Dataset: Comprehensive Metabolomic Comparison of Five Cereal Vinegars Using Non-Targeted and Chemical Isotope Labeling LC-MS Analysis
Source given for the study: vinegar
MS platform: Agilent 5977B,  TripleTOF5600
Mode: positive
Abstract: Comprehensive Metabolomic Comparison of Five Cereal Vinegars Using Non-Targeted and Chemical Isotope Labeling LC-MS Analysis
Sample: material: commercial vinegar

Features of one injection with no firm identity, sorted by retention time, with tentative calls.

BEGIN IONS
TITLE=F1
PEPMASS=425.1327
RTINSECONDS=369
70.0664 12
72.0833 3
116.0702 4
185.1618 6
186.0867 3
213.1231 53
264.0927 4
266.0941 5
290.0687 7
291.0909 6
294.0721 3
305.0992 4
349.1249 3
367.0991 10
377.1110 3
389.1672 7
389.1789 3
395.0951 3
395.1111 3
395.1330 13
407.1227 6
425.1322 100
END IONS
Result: Precursor loses H2O to 407.1227. Low-mass fragments fit 116.0702 C5H10NO2+.

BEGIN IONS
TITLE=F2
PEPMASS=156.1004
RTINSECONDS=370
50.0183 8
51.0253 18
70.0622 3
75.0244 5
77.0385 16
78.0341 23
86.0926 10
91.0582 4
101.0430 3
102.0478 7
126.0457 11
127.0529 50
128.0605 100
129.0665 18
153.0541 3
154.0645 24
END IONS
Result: Unknown.

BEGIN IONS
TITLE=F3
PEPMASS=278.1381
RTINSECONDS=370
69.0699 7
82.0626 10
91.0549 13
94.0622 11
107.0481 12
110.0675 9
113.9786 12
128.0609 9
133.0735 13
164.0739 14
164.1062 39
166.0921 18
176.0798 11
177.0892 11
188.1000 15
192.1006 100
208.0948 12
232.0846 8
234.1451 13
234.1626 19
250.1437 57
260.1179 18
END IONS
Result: Precursor loses CO to 250.1437. Low-mass fragments fit 91.0549 C7H7+, 69.0699 C5H9+.
